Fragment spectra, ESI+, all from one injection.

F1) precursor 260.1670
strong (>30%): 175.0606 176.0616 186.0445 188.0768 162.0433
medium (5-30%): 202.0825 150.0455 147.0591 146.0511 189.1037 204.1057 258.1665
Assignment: Best ion formula, uncertain: C16H22NO2+. A better scan would help confirm this. Eluted at 5.2 min.

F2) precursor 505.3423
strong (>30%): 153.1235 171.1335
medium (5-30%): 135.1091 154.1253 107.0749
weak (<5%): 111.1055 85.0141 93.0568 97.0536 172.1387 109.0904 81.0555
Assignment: Best ion formula, uncertain: C26H49O9+. A better scan would help confirm this. Much of the strong signal is not assigned to this ion. Eluted at 5.2 min.

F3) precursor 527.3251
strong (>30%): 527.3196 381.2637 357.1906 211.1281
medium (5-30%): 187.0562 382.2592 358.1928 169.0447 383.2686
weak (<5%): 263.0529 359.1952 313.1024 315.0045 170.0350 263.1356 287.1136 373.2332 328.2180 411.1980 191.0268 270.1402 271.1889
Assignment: [M+Na]+ of C26H48O9; probably Rha-C10-C10, CCCCCCCC(CC(=O)O)OC(=O)CC(CCCCCCC)OC1OC(C)C(O)C(O)C1O or a near isomer. Class: Fatty Acyls. Eluted at 5.2 min.
Peak formulas, by exact mass: 211.1281 C10H20NaO3+; 287.1136 C13H19O7+; 373.2332 C23H33O4+; 411.1980 C19H32NaO8+; 527.3196 precursor
Candidates for C26H48O9 [M+Na]+, with the chance of each: Rha-C10-C10, CCCCCCCC(CC(=O)O)OC(=O)CC(CCCCCCC)OC1OC(C)C(O)C(O)C1O, p=0.78; not listed, p=0.22

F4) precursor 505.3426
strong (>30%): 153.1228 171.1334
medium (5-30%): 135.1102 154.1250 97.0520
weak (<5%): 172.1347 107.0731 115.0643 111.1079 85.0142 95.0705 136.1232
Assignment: Best ion formula, uncertain: C26H49O9+. A better scan would help confirm this. Much of the strong signal is not assigned to this ion. Eluted at 5.2 min.

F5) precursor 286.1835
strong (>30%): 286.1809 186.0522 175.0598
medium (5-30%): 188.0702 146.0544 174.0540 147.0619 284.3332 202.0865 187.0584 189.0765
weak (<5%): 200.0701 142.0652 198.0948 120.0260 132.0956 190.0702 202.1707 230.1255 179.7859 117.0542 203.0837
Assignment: Best ion formula, uncertain: C18H24NO2+. A better scan would help confirm this. Eluted at 5.2 min.

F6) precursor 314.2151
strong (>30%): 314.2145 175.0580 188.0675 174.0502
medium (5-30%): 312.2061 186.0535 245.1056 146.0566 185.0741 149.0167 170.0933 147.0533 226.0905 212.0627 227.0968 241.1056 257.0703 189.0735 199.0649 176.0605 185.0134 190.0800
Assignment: Best ion formula, uncertain: C20H28NO2+. A better scan would help confirm this. Much of the strong signal is not assigned to this ion. Eluted at 5.2 min.

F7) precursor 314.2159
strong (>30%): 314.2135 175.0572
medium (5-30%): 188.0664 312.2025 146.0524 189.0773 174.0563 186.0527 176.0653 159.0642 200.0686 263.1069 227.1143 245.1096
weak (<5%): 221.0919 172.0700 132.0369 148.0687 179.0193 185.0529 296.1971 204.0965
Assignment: Best ion formula, uncertain: C20H28NO2+. A better scan would help confirm this. Much of the strong signal is not assigned to this ion. Eluted at 5.3 min.

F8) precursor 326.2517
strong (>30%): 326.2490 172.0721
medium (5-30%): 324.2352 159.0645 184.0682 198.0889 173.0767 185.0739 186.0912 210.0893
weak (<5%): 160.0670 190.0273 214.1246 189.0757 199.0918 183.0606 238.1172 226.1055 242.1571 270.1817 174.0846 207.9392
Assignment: Best ion formula, uncertain: C22H32NO+. Eluted at 5.3 min.

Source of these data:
Organism: Pseudomonas aeruginosa
MS platform: microTOF LC
Sample: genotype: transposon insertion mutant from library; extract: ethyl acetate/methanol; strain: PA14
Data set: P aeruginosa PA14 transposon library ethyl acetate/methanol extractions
Keywords: proteomics
